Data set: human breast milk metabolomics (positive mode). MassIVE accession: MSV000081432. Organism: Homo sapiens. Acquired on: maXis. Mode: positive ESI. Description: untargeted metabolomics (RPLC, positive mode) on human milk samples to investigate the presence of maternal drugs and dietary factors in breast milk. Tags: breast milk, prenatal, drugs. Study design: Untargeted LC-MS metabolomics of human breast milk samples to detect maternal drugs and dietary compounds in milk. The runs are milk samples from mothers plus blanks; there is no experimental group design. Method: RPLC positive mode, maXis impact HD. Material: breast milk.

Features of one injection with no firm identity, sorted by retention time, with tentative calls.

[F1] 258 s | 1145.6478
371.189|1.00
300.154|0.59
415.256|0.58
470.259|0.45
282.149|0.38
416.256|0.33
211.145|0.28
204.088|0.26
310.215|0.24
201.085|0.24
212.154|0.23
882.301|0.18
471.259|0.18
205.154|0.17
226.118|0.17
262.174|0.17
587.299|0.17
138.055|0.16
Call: Unknown.

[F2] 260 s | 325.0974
142.061|1.00 = C5H8N3O2+
108.044|0.64 = C6H6NO+
156.010|0.60
170.092|0.29 = C7H12N3O2+
173.061|0.29 = C11H9O2+
297.063|0.29 = C11H13N4O4S+ loss of C2H4
231.083|0.26
325.095|0.21 = C13H17N4O4S+ precursor
216.066|0.19 = C12H10NO3+
121.063|0.13
252.897|0.13
169.080|0.13 = C8H13N2S+
144.102|0.13 = C7H14NO2+
157.044|0.13 = C6H9N2OS+
109.048|0.12
124.934|0.12
140.049|0.12
92.048|0.11
Call: Tentative composition C13H17N4O4S+.
Ranked candidates for C13H16N4O4S [M+H]+: CCOc1ncnc(NS(=O)(=O)c2ccc(N)cc2)c1OC 0.14 | something else 0.86

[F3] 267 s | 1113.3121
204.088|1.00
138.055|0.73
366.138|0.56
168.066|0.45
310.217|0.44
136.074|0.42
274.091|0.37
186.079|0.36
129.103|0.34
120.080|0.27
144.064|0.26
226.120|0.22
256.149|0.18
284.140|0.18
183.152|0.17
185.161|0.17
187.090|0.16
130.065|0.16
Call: Unknown.

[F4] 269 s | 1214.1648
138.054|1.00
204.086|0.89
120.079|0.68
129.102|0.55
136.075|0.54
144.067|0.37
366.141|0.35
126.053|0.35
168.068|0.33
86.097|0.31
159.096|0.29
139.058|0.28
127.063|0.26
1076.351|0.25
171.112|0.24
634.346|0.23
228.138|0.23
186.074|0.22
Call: Low-mass fragments fit 86.097 C5H12N+. Often a marker: 86.097 (leucine or isoleucine immonium); isomers are possible.

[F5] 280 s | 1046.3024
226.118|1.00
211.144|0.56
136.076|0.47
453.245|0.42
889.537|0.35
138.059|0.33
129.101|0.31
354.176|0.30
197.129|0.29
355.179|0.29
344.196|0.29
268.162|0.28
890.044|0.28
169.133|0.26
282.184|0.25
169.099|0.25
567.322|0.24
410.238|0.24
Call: Not annotated.

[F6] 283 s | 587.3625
294.185|1.00 = C20H24NO+
233.133|0.81 = C18H17+
117.067|0.29 = C4H9N2O2+
234.137|0.26
91.054|0.25 = C7H7+ benzyl/tropylium
155.090|0.18
191.083|0.17 = C10H11N2O2+
295.184|0.15
384.821|0.13
169.149|0.13
228.940|0.13
130.108|0.13
224.054|0.13
567.732|0.13
448.862|0.12
456.198|0.12
354.182|0.12
443.211|0.12 = C31H27N2O+
Call: [2M+H]+ of C20H23NO, probably Amitriptylinoxide, C[N+](C)([O-])CCC=C1c2ccccc2CCc2ccccc21. Likely class: Dibenzocycloheptenes. Another ion of the same compound would help confirm this.

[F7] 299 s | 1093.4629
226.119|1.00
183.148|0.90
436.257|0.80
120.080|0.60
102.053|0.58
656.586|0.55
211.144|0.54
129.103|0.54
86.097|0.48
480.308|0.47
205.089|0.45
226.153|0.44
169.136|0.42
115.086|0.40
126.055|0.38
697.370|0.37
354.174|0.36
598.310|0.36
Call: Low-mass fragments fit 115.086 C5H11N2O+, 86.097 C5H12N+. Often a marker: 86.097 (leucine or isoleucine immonium); isomers are possible.

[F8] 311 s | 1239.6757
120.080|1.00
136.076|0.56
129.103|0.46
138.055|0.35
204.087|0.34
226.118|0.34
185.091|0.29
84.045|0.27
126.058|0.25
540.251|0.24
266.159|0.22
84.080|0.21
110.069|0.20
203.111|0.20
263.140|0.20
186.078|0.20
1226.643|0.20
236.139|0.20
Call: Low-mass fragments fit 84.080 C5H10N+, 84.045 C4H6NO+. Often a marker: 84.080 (lysine or pipecolate immonium), 84.045 (glutamate or glutamine fragment); isomers are possible.

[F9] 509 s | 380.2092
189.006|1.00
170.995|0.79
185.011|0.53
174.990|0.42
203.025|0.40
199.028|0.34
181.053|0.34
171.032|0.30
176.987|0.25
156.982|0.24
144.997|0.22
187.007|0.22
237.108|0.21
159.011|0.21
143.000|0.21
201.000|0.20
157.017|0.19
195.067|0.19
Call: Reads as metal adduct ion.

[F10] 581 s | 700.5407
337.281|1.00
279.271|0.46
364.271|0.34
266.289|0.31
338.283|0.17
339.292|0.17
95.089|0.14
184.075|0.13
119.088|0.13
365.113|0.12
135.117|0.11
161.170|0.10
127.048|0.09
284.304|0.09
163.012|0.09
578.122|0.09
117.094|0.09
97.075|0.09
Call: No annotation.

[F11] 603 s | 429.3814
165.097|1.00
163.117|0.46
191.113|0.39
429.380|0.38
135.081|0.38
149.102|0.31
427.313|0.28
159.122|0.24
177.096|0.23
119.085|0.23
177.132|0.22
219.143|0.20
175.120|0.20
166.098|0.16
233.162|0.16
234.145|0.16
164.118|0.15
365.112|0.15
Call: Unknown.

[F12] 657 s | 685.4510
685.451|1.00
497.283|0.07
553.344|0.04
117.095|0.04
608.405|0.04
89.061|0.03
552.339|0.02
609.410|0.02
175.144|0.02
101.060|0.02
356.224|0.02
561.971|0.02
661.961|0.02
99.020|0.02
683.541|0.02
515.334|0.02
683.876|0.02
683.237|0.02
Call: Low-mass fragments fit 89.061 C4H9O2+. Often a marker: 89.061 (polyethylene glycol unit); isomers are possible.

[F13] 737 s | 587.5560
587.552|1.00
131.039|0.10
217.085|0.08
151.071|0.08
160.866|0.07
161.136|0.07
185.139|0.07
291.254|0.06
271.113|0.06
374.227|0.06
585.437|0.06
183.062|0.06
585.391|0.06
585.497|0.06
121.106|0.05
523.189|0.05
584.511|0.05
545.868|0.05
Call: Ion formula C36H72N2NaO2+; adduct and structure open. Another ion of the same compound would help confirm this.
